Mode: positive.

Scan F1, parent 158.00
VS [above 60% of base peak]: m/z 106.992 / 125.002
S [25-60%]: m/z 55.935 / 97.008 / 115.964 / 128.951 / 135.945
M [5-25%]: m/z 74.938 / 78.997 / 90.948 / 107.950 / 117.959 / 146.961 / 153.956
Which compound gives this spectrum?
Reads as inorganic or metal-containing ion. (p = 0.80). Eluted at 3.4 min.

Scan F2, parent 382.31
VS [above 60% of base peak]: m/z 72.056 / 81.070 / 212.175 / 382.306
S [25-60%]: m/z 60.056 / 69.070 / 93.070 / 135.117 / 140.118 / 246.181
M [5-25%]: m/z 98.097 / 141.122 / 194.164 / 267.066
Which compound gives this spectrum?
Fragments with one fitting formula: 140.118 C7H14N3+, 98.097 C6H12N+, 93.070 C7H9+, 81.070 C6H9+, 69.070 C5H9+. Eluted at 3.4 min.

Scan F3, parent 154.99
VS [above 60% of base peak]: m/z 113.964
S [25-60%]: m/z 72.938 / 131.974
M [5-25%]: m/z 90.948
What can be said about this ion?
Reads as inorganic or metal-containing ion. (p = 0.80). Eluted at 3.4 min.

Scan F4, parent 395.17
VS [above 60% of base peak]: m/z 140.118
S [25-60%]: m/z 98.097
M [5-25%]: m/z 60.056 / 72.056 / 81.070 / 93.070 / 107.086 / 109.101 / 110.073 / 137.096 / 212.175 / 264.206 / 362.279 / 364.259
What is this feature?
Fragments with one fitting formula: 140.118 C7H14N3+, 109.101 C8H13+, 107.086 C8H11+, 98.097 C6H12N+, 93.070 C7H9+, 81.070 C6H9+. Eluted at 3.4 min.

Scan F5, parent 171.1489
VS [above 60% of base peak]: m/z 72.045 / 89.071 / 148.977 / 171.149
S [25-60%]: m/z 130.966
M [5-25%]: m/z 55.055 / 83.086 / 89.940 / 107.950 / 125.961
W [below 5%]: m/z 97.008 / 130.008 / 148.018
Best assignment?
Fragments with one fitting formula: 89.071 C3H9N2O+, 83.086 C6H11+, 72.045 C3H6NO+, 55.055 C4H7+. Eluted at 3.4 min.

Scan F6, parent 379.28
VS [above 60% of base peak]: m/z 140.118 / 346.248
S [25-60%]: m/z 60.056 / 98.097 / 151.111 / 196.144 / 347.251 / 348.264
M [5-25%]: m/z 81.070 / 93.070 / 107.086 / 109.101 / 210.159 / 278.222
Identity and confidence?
Fragments with one fitting formula: 140.118 C7H14N3+, 109.101 C8H13+, 107.086 C8H11+, 98.097 C6H12N+, 93.070 C7H9+, 81.070 C6H9+. Eluted at 3.4 min.

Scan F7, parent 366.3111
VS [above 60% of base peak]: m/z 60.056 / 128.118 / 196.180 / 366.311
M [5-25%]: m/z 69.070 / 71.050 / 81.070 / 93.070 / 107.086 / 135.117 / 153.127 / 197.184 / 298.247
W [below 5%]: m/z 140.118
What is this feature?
Fragments with one fitting formula: 128.118 C6H14N3+, 107.086 C8H11+, 93.070 C7H9+, 81.070 C6H9+, 71.050 C4H7O+, 69.070 C5H9+. Eluted at 3.4 min.

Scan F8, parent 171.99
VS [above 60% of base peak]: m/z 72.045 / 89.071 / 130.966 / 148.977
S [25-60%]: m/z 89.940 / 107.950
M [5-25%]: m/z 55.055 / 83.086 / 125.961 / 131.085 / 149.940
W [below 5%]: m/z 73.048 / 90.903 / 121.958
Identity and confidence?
Reads as inorganic or metal-containing ion. (p = 0.80). Eluted at 3.4 min.

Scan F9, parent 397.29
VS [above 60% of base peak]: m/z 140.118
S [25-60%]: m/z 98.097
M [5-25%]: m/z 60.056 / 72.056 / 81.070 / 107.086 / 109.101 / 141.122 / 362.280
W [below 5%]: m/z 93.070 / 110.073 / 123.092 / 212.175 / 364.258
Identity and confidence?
Best ion formula, uncertain: C21H38N3O4+. The selected precursor is its M+1 isotope peak. (p = 0.65). Eluted at 3.4 min.

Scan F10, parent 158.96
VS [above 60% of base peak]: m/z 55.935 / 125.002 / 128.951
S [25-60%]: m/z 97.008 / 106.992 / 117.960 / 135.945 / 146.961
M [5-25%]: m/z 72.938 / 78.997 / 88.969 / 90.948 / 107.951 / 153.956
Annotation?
Reads as inorganic or metal-containing ion. (p = 0.80). Eluted at 3.4 min.

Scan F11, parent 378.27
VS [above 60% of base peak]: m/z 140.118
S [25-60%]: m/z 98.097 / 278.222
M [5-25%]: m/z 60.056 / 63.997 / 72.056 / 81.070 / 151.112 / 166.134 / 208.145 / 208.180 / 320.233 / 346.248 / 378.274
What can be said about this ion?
Fragments with one fitting formula: 166.134 C9H16N3+, 140.118 C7H14N3+, 98.097 C6H12N+, 81.070 C6H9+. Eluted at 3.4 min.

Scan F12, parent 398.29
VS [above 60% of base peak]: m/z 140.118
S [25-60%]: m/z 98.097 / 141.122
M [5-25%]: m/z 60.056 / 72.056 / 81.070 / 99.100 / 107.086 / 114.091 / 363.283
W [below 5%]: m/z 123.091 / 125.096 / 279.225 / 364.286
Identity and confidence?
Fragments with one fitting formula: 140.118 C7H14N3+, 114.091 C6H12NO+, 107.086 C8H11+, 98.097 C6H12N+, 81.070 C6H9+. Eluted at 3.4 min.

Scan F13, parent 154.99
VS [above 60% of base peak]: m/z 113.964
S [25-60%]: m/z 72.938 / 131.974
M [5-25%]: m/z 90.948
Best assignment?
Reads as inorganic or metal-containing ion. (p = 0.80). Eluted at 3.4 min.

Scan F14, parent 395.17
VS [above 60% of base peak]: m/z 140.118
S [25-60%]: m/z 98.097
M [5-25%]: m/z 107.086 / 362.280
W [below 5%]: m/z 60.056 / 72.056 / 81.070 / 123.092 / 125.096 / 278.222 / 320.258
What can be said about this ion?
Fragments with one fitting formula: 140.118 C7H14N3+, 107.086 C8H11+, 98.097 C6H12N+. Eluted at 3.4 min.

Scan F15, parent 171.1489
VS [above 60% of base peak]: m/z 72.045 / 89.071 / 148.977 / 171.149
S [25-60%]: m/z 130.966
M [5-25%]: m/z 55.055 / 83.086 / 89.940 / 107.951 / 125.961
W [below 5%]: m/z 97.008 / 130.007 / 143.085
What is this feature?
Fragments with one fitting formula: 89.071 C3H9N2O+, 83.086 C6H11+, 72.045 C3H6NO+, 55.055 C4H7+. Eluted at 3.5 min.

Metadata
Sample origin: Euphorbiaceae
Mass spectrometer: Q-Exactive Plus
Study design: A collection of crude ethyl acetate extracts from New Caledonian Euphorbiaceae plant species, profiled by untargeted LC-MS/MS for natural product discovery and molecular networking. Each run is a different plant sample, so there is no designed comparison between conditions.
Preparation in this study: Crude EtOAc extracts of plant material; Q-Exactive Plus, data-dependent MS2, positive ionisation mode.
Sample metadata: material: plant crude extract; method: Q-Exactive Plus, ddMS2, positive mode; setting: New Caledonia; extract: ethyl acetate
Data set: New Caledonian Euphorbiaceae part1
MassIVE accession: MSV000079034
